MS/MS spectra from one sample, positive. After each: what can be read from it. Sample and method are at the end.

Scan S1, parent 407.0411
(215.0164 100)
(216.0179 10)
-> Likely Citric acid, O=C(O)CC(O)(CC(=O)O)C(=O)O (C6H8O7, [2M+Na]+). Likely class: Carboxylic acids and derivatives. This ion alone may not settle the call. Elutes at 0.3 min.

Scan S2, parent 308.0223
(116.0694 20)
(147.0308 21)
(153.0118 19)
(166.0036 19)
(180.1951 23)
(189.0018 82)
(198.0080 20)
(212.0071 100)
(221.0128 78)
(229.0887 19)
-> No annotation. Elutes at 0.4 min.

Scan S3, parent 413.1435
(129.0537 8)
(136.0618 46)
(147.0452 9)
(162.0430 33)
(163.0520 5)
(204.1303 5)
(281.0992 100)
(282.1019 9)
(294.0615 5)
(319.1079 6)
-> Tentatively N6-Threonylcarbamoyladenosine, CC(O)C(NC(=O)Nc1ncnc2c1ncn2C1OC(CO)C(O)C1O)C(=O)O (C15H20N6O8, [M+H]+). Elutes at 1.5 min.
Peaks:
  281.0992 C10H13N6O4+
  147.0452 C9H7O2+
  136.0618 C5H6N5+
  129.0537 C6H9O3+
Ranked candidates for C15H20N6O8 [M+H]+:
  N6-Threonylcarbamoyladenosine, CC(O)C(NC(=O)Nc1ncnc2c1ncn2C1OC(CO)C(O)C1O)C(=O)O: 54%
  CC(O)C(NC(=O)Nc1ncnc2c1ncn2C1(O)COC(CO)C1O)C(=O)O: 6%
  CC(O)C(NC(=O)Nc1ncnc2c1ncn2C1(CO)OCC(O)C1O)C(=O)O: 5%
  other: 35%

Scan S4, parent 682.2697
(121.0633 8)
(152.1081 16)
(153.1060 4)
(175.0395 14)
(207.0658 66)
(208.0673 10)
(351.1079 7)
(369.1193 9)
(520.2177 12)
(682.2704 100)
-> Precursor loses C6H10O5 to 520.2177. Low-mass fragments fit 152.1081 C9H14NO+. Elutes at 1.8 min.

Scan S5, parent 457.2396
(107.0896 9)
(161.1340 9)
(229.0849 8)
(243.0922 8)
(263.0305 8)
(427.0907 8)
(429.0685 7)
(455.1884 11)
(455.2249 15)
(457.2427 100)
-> Ion formula C21H38NaO9+; adduct and structure open. This ion alone may not settle the call. Elutes at 1.9 min.

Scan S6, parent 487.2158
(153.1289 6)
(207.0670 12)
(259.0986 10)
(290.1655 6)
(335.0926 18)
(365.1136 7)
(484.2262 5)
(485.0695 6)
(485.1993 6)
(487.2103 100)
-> Tentative composition C21H36NaO11+. This ion alone may not settle the call. Elutes at 2.0 min.

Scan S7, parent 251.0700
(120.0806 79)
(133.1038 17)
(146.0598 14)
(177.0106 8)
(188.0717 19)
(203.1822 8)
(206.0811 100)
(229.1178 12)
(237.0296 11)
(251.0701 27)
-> Low-mass fragments fit 120.0806 C8H10N+. Elutes at 2.0 min.

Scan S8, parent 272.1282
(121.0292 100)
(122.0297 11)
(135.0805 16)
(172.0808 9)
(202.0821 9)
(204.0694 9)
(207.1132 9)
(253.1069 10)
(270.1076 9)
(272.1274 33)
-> Tentative composition C16H18NO3+. Elutes at 3.7 min.
Peaks:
  272.1274 C16H18NO3+ precursor
  135.0805 C9H11O+
  121.0292 C7H5O2+

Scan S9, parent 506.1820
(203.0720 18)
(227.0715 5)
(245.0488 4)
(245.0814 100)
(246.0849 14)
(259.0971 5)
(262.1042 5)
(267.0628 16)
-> Tentative composition C28H28NO8+. This ion alone may not settle the call. Elutes at 3.9 min.
Peaks:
  267.0628 C16H11O4+
  259.0971 C15H15O4+
  245.0814 C14H13O4+
  227.0715 C14H11O3+

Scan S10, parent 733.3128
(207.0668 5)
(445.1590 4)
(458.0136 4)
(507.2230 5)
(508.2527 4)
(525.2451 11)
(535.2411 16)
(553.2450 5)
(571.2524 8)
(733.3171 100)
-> Tentative formulas, best first: C43H45N2O9+, score 0.46. Precursor loses C6H12O6 to 553.2450. Elutes at 4.2 min.

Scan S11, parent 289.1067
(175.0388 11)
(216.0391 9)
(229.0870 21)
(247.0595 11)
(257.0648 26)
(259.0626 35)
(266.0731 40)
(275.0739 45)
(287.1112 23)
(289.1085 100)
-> Tentative composition C16H17O5+. A better scan would help confirm this. Elutes at 5.8 min.

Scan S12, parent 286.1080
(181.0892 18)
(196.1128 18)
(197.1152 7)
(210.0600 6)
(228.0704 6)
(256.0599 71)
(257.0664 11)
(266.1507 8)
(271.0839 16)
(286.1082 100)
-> Ion C16H16NO4+, likely [M+H]+ of C16H15NO4; structure open. Elutes at 5.8 min.
Peaks:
  286.1082 C16H16NO4+ precursor
  256.0599 C14H10NO4+ (loss of C2H6)
  196.1128 C14H14N+ (loss of C2H2O4)

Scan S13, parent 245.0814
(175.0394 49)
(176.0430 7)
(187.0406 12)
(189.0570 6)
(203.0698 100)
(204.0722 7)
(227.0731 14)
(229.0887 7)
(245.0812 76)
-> Ion formula C14H13O4+; adduct and structure open. A better scan would help confirm this. Elutes at 5.9 min.
Peaks:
  245.0812 C14H13O4+ precursor
  203.0698 C12H11O3+ (loss of C2H2O)
  175.0394 C10H7O3+ (loss of C4H6O)
Ranked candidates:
  Apiumetin, C=C(C)C1Cc2cc3ccc(=O)oc3c(O)c2O1 as [M+H]+: 12%
  C=C(C)C1Cc2c(c(O)cc3ccc(=O)oc23)O1 as [M+H]+: 8%
  Norbraylin, CC1(C)C=Cc2c(c(O)cc3ccc(=O)oc23)O1 as [M+H]+: 6%
  Khellactone, CC1(C)Oc2ccc3ccc(=O)oc3c2C(O)C1O as [M+H-H2O]+: 6%
  other: 68%

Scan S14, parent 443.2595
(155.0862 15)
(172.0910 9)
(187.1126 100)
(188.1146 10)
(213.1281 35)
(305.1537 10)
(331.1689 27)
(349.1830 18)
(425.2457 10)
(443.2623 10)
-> Tentative formulas, best first: C22H39N2O5S+, score 0.15. Low-mass fragments fit 155.0862 C12H11+. Elutes at 6.0 min.

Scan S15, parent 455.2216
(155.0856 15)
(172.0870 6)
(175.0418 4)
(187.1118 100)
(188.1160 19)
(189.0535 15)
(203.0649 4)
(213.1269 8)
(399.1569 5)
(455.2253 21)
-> Tentative formulas, best first: C22H35N2O6S+, score 0.11. Low-mass fragments fit 155.0856 C12H11+. Elutes at 6.1 min.

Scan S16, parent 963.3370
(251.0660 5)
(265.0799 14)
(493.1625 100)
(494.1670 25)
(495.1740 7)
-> Ion C58H52NaO12+, likely [2M+Na]+ of C29H26O6; structure open. This ion alone may not settle the call. Elutes at 6.8 min.
Peaks:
  251.0660 C14H12NaO3+

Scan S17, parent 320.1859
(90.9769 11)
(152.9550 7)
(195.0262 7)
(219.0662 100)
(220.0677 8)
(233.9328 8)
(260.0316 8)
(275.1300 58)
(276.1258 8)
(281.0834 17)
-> Tentative composition C18H26NO4+. Elutes at 6.8 min.
Peaks:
  219.0662 C12H11O4+

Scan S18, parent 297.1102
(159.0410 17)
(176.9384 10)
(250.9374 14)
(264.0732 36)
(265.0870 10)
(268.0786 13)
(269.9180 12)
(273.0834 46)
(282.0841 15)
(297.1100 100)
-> Ion formula C16H18NaO4+; adduct and structure open. This ion alone may not settle the call. Elutes at 6.8 min.

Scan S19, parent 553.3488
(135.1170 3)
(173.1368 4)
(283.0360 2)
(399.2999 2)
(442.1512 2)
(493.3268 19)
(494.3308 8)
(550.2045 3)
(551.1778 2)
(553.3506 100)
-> Tentative composition C32H50NaO6+. Elutes at 7.2 min.
Peaks:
  553.3506 C32H50NaO6+ precursor
  493.3268 C30H46NaO4+ (loss of C2H4O2)
  135.1170 C10H15+

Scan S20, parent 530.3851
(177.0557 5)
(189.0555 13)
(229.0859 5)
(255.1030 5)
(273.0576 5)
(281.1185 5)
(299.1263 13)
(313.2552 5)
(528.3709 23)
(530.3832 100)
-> Tentative composition C32H52NO5+. A better scan would help confirm this. Elutes at 7.2 min.

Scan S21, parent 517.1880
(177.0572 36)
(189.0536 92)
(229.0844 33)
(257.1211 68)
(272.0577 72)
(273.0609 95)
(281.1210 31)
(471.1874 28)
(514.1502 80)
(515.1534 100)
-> Tentative composition C30H29O8+. This ion alone may not settle the call. Elutes at 7.2 min.

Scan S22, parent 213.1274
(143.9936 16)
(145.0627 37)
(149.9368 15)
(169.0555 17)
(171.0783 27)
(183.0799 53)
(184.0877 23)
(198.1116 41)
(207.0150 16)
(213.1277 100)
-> Tentative composition C15H17O+. Some main peaks are unassigned, so the spectrum may be mixed. Elutes at 7.6 min.

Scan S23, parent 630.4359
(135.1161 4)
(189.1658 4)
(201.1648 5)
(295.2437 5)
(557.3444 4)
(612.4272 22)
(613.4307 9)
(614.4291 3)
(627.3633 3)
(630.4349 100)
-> Tentative formulas, best first: C32H65NNaO7S+, score 0.20. Precursor loses H2O to 612.4272. Elutes at 7.9 min.

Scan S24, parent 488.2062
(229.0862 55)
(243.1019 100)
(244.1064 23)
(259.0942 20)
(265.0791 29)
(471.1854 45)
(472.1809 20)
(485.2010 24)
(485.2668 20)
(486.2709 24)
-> Tentative composition C29H30NO6+. Elutes at 8.1 min.

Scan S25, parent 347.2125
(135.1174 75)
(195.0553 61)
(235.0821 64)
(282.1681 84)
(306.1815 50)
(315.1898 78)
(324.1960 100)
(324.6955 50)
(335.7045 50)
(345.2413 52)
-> Low-mass fragments fit 135.1174 C10H15+. Elutes at 9.4 min.

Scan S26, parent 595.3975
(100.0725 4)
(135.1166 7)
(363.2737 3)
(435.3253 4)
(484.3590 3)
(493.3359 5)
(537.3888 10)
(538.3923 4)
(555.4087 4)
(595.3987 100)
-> Low-mass fragments fit 135.1166 C10H15+. Elutes at 9.4 min.

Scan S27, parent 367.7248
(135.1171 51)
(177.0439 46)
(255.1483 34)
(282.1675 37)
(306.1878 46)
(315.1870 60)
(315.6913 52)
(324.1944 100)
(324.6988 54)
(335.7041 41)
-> Low-mass fragments fit 135.1171 C10H15+. Elutes at 9.5 min.

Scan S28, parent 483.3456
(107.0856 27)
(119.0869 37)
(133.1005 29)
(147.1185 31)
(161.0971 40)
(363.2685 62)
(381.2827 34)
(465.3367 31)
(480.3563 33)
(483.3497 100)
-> Tentative composition C31H47O4+. Elutes at 9.5 min.

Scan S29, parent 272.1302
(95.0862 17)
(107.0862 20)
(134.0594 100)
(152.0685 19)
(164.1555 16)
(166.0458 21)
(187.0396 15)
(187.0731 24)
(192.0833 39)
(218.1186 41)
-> Tentative formulas, best first: C13H22NO3S+, score 0.09. Low-mass fragments fit 107.0862 C8H11+, 95.0862 C7H11+. Elutes at 9.7 min.

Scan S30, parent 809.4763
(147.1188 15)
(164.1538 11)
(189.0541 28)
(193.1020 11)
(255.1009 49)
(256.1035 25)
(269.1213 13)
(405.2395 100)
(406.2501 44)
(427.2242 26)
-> The ion at 405.2395 would be the monomer if this is a proton-bound dimer. Elutes at 9.9 min.

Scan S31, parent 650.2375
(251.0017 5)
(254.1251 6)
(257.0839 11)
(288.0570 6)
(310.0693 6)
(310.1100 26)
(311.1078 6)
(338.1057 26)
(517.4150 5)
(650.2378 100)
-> Tentative formulas, best first: C38H36NO9+, score 0.14. Elutes at 10.2 min.

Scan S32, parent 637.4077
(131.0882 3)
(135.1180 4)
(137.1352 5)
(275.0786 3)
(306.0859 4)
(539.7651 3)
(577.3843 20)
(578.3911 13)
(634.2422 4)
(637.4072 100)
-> Tentative composition C37H58NaO7+. Elutes at 10.5 min.

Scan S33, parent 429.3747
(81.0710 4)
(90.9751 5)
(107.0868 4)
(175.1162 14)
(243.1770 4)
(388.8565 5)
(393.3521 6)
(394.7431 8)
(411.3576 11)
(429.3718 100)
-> Tentative composition C29H49O2+. A better scan would help confirm this. Elutes at 11.6 min.

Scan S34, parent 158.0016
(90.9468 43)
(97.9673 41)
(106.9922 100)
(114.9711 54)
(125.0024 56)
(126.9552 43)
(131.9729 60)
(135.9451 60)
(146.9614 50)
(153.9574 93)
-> Reads as inorganic or metal-containing ion. A better scan would help confirm this. Elutes at 15.0 min.

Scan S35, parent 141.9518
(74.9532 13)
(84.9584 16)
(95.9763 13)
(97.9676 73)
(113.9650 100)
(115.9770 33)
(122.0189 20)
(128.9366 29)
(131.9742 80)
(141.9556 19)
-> Reads as inorganic or metal-containing ion. Elutes at 15.0 min.

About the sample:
Sample origin: Citrus sinensis
Instrument: maXis 4G
Preparation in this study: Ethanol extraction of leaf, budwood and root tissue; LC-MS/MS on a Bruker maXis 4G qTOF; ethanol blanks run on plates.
Setting: orchard grove
Health: Sick
Strain: Parson Brown scion
Material: Roots
Genotype: rootstock Sour Orange
Extract: ethanol
Disease rating: 4.5
Study: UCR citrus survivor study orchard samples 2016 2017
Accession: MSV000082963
